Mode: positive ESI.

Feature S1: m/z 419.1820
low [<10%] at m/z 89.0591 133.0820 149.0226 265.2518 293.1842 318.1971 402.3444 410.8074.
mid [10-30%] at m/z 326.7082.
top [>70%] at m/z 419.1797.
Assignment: Low-mass fragments fit 89.0591 C4H9O2+. Possible markers: 89.0591 (polyethylene glycol unit). No confident formula. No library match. Retention time: 1.5 min.

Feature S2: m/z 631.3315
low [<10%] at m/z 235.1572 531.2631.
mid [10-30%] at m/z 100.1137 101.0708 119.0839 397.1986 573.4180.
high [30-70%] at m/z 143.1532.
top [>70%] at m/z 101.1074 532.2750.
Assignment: Low-mass fragments fit 143.1532 C8H19N2+, 101.1074 C5H13N2+, 101.0708 C4H9N2O+. No confident formula. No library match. Retention time: 2.2 min.

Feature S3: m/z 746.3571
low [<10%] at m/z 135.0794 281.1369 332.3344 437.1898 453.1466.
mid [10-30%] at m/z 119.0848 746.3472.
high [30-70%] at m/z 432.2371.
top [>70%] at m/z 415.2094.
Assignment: Low-mass fragments fit 119.0848 C9H11+. Candidate ion formulas, none certain: C35H56NO16+ (90% of fragment height). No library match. Retention time: 0.7 min.

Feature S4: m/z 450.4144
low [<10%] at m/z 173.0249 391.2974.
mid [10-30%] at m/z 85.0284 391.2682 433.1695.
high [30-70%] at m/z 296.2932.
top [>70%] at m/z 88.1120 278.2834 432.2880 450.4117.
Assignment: Low-mass fragments fit 88.1120 C5H14N+, 85.0284 C4H5O2+. No confident formula. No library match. Retention time: 1.8 min.

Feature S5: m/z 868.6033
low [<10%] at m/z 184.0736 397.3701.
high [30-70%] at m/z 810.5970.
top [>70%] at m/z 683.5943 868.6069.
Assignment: C48H87NO10P+; most likely C48H86NO10P as [M+H]+. No structure assigned. Retention time: 7.2 min.
Fragment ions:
  m/z 868.6069 C48H87NO10P+ (precursor)
  m/z 810.5970 C46H85NO8P+ (loss of C2H2O2)
  m/z 683.5943 C45H79O4+

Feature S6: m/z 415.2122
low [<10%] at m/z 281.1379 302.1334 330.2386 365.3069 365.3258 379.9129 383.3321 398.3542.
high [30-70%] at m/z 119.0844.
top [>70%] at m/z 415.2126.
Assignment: Best ion formula, uncertain: C24H32ClN2O2+. Retention time: 3.2 min.
Fragment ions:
  m/z 415.2126 C24H32ClN2O2+ (precursor)
  m/z 119.0844 C9H11+

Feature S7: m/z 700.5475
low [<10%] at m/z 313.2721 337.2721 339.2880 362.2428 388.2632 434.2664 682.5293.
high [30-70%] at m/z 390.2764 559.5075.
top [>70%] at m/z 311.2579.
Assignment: Candidate ion formulas, none certain: C43H74NO6+ (91% of fragment height). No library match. Retention time: 6.7 min.

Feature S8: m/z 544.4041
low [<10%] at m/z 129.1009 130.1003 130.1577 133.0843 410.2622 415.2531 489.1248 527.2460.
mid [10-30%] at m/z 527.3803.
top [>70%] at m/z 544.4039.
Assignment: Best ion formula, uncertain: C26H58NO10+. The call may need more than this one scan. Retention time: 0.8 min.

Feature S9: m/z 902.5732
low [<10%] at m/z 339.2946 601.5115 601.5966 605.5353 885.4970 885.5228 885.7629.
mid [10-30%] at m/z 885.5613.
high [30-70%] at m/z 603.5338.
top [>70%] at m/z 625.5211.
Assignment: Best ion formula, uncertain: C47H85NO13P+. Retention time: 5.4 min.
Fragment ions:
  m/z 605.5353 C35H73O7+
  m/z 603.5338 C39H71O4+

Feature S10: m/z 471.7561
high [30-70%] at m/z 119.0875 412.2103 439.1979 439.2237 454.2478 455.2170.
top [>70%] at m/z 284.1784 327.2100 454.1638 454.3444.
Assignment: No confident formula. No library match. Retention time: 0.8 min.

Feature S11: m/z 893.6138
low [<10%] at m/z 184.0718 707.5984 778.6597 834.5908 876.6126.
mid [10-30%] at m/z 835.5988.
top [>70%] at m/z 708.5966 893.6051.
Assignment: Best ion formula, uncertain: C50H87NO10P+. What was isolated is the M+1 isotope of that ion. Retention time: 6.6 min.

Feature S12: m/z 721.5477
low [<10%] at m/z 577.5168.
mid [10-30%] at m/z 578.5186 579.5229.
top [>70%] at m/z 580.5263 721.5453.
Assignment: Best ion formula, uncertain: C41H79NaO6P+. This ion alone may not settle the call. Retention time: 6.9 min.

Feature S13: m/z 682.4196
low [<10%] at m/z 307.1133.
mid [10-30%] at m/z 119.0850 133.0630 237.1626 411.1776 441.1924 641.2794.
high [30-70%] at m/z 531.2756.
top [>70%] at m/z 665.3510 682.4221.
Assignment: Low-mass fragments fit 119.0850 C9H11+. No confident formula. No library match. Retention time: 4.4 min.

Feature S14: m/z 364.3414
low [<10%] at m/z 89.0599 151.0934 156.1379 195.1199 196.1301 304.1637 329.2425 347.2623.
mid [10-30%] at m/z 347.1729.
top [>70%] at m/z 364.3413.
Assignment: Best ion formula, uncertain: C20H46NO4+. The call may need more than this one scan. Retention time: 1.9 min.

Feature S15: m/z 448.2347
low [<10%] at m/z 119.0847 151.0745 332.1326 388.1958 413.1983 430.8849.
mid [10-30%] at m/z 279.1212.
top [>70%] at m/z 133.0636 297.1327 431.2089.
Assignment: Mass differences fit NH3 to 431.2089. No confident formula. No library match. Retention time: 0.7 min.

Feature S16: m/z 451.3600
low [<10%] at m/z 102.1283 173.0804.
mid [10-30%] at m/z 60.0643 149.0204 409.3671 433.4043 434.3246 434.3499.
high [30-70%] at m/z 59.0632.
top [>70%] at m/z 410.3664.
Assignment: Low-mass fragments fit 102.1283 C6H16N+. No confident formula. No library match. Retention time: 5.0 min.

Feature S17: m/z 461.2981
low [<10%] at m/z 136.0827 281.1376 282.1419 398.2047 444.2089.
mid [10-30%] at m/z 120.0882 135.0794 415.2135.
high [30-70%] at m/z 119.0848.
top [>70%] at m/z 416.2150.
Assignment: Best ion formula, uncertain: C26H41N2O5+. The call may need more than this one scan. Retention time: 0.8 min.

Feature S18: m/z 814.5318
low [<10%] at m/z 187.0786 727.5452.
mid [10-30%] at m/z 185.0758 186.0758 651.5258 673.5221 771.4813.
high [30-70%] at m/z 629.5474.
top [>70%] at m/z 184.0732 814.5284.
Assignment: Best ion formula, uncertain: C45H78NNaO8P+. Likely class: Glycerophospholipids. Retention time: 7.0 min.
Fragment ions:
  m/z 814.5284 C45H78NNaO8P+ (precursor)
  m/z 771.4813 C42H71NNaO8P+•

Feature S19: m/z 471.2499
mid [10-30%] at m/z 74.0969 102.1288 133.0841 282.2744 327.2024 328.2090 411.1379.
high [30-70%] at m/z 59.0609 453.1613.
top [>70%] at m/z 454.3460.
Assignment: Low-mass fragments fit 102.1288 C6H16N+, 74.0969 C4H12N+, 59.0609 C2H7N2+. No confident formula. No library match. Retention time: 0.9 min.

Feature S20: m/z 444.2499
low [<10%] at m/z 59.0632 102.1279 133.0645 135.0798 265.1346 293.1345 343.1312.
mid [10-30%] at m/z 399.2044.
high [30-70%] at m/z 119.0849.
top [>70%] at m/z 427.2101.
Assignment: Low-mass fragments fit 119.0849 C9H11+, 102.1279 C6H16N+. No confident formula. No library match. Retention time: 1.0 min.

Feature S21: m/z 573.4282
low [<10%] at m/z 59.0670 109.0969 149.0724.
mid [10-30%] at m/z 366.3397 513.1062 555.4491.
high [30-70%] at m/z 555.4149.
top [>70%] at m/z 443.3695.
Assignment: Candidate ion formulas, none certain: C32H62O6P+ (61% of fragment height). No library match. Retention time: 5.1 min.

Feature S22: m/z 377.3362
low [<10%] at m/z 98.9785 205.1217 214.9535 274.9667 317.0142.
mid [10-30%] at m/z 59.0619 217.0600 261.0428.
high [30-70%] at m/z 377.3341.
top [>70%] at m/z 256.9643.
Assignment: Composition C20H45N2O4+; not identified further. This ion alone may not settle the call. Retention time: 1.9 min.

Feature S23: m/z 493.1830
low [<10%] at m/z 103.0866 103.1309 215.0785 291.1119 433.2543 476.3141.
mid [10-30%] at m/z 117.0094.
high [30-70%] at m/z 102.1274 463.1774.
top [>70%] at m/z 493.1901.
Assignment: Low-mass fragments fit 103.0866 C4H11N2O+, 102.1274 C6H16N+. No confident formula. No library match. Retention time: 3.8 min.

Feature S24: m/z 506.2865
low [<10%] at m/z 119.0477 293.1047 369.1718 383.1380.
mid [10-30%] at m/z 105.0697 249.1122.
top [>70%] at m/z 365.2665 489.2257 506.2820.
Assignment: Mass differences fit C2H8NO4P to 365.2665. Low-mass fragments fit 105.0697 C8H9+. No confident formula. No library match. Retention time: 1.5 min.

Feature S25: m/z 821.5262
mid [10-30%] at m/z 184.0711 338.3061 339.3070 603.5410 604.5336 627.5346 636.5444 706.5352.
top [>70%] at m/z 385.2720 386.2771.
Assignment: Best ion formula, uncertain: C46H78O10P+. This scan alone may not settle the call. Retention time: 6.1 min.

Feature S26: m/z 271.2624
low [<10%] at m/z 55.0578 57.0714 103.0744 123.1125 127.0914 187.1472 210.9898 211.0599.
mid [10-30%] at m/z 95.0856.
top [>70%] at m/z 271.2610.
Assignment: C17H35O2+; most likely C17H34O2 as [M+H]+. No structure assigned. Retention time: 3.2 min.

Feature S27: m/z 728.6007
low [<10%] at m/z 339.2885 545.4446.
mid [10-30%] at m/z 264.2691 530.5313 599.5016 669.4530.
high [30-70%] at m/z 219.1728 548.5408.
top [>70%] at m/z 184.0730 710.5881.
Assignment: Mass differences fit H2O to 710.5881, C6H12O6 to 548.5408. No confident formula. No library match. Retention time: 5.6 min.

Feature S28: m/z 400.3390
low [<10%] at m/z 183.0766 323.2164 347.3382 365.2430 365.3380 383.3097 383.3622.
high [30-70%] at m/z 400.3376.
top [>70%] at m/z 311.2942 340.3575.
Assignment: Candidate ion formulas, none certain: C23H46NO4+ (41% of fragment height). If right, neutral C23H45NO4, [M+H]+. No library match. Retention time: 3.2 min.

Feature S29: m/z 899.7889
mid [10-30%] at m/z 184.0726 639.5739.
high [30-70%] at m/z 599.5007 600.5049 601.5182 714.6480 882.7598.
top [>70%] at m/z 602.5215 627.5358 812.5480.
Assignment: Mass differences fit NH3 to 882.7598. No confident formula. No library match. Retention time: 6.0 min.

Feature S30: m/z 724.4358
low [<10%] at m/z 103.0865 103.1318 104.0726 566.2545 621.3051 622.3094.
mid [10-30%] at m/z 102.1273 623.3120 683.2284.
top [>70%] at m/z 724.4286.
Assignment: Low-mass fragments fit 103.0865 C4H11N2O+, 102.1273 C6H16N+. No confident formula. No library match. Retention time: 4.7 min.

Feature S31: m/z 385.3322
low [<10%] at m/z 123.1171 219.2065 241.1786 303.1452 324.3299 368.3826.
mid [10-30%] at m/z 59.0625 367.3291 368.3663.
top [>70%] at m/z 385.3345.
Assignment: Low-mass fragments fit 123.1171 C9H15+. No confident formula. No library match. Retention time: 3.6 min.

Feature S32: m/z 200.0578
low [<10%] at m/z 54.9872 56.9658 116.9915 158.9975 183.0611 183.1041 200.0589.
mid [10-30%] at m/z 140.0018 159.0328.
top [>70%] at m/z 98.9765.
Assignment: Probably not a sample metabolite as such: calcium adduct ion, CaC7H14NO3+. Retention time: 5.5 min.

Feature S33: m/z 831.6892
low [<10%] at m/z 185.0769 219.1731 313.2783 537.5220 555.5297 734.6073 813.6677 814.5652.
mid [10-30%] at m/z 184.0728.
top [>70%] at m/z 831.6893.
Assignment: C47H96N2O7P+; most likely C47H95N2O7P as [M+H]+. No structure assigned. This scan alone may not settle the call. Retention time: 6.2 min.
Fragment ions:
  m/z 831.6893 C47H96N2O7P+ (precursor)
  m/z 734.6073 C41H85NO7P+ (loss of C6H11N)
  m/z 537.5220 C35H69O3+
  m/z 219.1731 C15H23O+
  m/z 184.0728 C5H15NO4P+

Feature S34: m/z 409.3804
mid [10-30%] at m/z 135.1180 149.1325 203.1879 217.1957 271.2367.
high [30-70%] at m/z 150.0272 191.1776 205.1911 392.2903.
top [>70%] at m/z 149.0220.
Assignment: Low-mass fragments fit 149.1325 C11H17+. No confident formula. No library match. Retention time: 6.5 min.

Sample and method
Source: Mus musculus
Treatment: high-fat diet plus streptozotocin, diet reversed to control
Time: 24 weeks of age
Strain: C57BL/6
Material: sciatic nerve
Title: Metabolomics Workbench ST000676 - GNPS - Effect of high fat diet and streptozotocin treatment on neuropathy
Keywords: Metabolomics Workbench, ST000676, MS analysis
